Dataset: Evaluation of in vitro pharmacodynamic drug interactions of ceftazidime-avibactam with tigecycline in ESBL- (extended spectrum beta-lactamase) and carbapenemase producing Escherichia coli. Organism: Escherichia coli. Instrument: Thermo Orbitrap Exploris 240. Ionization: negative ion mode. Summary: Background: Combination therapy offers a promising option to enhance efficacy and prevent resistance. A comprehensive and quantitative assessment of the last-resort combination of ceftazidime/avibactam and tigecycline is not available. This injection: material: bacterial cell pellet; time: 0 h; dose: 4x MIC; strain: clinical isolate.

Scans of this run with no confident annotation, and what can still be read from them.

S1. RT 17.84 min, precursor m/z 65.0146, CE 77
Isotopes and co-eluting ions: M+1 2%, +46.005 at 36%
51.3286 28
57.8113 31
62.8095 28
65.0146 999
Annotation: Ion formula C3HN2-; adduct and structure open. This scan alone may not settle the call.

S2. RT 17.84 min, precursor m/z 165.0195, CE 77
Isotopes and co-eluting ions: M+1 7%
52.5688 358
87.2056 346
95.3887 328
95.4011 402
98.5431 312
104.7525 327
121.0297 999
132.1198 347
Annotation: Ion formula C8H5O4-; adduct and structure open. This scan alone may not settle the call. Much of the strong signal is not assigned to this ion.

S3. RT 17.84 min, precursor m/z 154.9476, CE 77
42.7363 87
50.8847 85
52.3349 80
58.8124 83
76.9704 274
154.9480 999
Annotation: Ion formula C2H3O4S2-; adduct and structure open. This scan alone may not settle the call. The spectrum may be mixed.

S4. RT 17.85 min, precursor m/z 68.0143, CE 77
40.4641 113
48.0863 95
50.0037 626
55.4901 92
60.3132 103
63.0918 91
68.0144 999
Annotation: C3H2NO-; most likely C3H3NO as [M-H]-. No structure assigned.
Peaks:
- 50.0037: C3N- (loss of H2O)
- 68.0144: precursor

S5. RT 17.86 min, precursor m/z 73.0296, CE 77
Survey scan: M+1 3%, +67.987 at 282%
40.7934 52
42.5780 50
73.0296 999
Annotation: Ion formula C3H5O2-; adduct and structure open. This scan alone may not settle the call.

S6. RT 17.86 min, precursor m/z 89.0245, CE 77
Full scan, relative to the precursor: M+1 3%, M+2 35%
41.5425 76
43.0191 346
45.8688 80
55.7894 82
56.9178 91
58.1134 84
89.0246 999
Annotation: Ion formula C3H5O3-; adduct and structure open. This scan alone may not settle the call.

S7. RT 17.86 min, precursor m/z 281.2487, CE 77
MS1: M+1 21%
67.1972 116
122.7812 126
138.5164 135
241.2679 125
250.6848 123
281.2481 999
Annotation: Ion formula C18H33O2-; adduct and structure open. This scan alone may not settle the call.

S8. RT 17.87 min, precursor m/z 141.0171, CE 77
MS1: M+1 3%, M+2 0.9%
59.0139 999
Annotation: Ion formula probably C4H6NaO4-. This ion alone may not settle the call.
Peaks:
- 59.0139: C2H3O2- (loss of C2H3NaO2)

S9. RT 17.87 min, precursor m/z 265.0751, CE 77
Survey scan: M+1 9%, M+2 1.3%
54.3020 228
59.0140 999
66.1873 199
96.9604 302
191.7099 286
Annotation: Ion formula C10H17O6S-; adduct and structure open. This scan alone may not settle the call.
Peaks:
- 59.0140: C2H3O2-
- 96.9604: HO4S- (loss of C10H16O2)

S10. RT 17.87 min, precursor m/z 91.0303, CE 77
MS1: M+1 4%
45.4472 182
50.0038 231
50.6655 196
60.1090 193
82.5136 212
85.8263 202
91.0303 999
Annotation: Ion formula C5H3N2-; adduct and structure open. This scan alone may not settle the call.

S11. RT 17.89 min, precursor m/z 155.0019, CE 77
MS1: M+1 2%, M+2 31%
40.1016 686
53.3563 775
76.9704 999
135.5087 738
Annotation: Ion formula C3H7O5S-; adduct and structure open. This scan alone may not settle the call.

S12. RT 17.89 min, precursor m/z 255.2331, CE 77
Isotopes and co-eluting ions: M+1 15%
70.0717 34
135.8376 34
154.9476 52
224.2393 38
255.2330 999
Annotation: Ion formula probably C16H31O2-.

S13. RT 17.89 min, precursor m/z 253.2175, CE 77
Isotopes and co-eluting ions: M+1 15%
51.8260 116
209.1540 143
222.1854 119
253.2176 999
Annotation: Ion formula C16H29O2-; adduct and structure open. This scan alone may not settle the call.

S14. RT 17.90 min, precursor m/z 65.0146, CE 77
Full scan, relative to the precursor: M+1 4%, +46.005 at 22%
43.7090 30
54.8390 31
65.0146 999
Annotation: Ion formula C3HN2-; adduct and structure open. This scan alone may not settle the call.

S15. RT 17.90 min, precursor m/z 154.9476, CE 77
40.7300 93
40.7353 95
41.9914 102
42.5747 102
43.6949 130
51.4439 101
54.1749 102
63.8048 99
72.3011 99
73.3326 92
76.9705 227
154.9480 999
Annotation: Ion formula probably C2H3O4S2-. This scan alone may not settle the call. The spectrum may be mixed.

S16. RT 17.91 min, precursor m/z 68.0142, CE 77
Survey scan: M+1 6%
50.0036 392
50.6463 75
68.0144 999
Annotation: C3H2NO-; most likely C3H3NO as [M-H]-. No structure assigned. This scan alone may not settle the call.
Peaks:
- 50.0036: C3N- (loss of H2O)
- 68.0144: precursor

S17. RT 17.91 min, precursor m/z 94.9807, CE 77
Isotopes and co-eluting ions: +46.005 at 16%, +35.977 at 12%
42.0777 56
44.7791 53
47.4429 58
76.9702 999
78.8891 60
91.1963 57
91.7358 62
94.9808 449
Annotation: CH3O3S-; most likely CH4O3S as [M-H]-. No structure assigned. This scan alone may not settle the call.
Peaks:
- 76.9702: CHO2S- (loss of H2O)
- 94.9808: precursor
Chance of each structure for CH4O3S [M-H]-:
- Methanesulfonic acid, CS(=O)(=O)O 0.29
- C=S(=O)(O)O 0.04
- hydroxymethanesulfinic acid, O=S(O)CO 0.03
- not listed 0.64

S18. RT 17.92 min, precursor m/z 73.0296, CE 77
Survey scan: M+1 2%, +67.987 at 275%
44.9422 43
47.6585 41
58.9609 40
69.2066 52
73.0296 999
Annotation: Ion formula C3H5O2-; adduct and structure open. This scan alone may not settle the call.

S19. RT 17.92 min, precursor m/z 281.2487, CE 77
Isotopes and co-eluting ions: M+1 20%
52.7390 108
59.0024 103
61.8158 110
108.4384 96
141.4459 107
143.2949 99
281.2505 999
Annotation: Ion formula C18H33O2-; adduct and structure open. This scan alone may not settle the call.

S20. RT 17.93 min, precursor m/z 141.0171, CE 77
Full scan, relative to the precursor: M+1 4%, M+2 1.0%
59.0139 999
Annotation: Ion formula probably C4H6NaO4-. This ion alone may not settle the call.
Peaks:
- 59.0139: C2H3O2- (loss of C2H3NaO2)

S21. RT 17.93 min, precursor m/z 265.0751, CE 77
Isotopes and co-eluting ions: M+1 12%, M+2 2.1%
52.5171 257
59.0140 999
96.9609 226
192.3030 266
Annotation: C10H17O6S-; most likely C10H18O6S as [M-H]-. No structure assigned. This scan alone may not settle the call.
Peaks:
- 59.0140: C2H3O2-
- 96.9609: HO4S- (loss of C10H16O2)

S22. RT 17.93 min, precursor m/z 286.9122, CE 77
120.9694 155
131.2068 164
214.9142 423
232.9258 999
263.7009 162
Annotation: Likely inorganic or metal-containing ion. This scan alone may not settle the call.

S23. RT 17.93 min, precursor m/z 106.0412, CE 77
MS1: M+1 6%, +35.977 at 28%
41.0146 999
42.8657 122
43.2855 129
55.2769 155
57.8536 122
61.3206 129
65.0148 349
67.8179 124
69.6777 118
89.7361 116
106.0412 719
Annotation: C5H4N3-; most likely C5H5N3 as [M-H]-. No structure assigned.
Peaks:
- 65.0148: C3HN2- (loss of C2H3N)
- 106.0412: precursor
Chance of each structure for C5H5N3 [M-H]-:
- 5-ethynyl-1H-imidazol-2-amine, C#Cc1cnc(N)[nH]1 0.10
- CC(CC#N)=NC#N (in silico) 0.04
- not listed 0.86

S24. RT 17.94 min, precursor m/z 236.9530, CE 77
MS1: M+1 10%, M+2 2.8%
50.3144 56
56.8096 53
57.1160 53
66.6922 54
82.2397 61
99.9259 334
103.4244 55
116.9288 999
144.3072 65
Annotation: Likely inorganic or metal-containing ion. This scan alone may not settle the call.

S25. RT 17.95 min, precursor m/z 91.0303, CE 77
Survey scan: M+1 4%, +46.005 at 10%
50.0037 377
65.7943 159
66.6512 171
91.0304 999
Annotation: C5H3N2-; most likely C5H4N2 as [M-H]-. No structure assigned. This scan alone may not settle the call.
Peaks:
- 50.0037: C3N- (loss of C2H3N)
- 91.0304: precursor
Chance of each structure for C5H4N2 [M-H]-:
- Pyrrole-2-carbonitrile, N#Cc1ccc[nH]1 0.31
- 1H-pyrrole-3-carbonitrile, N#Cc1cc[nH]c1 0.05
- pent-2-enedinitrile, N#CC=CCC#N 0.03
- not listed 0.61
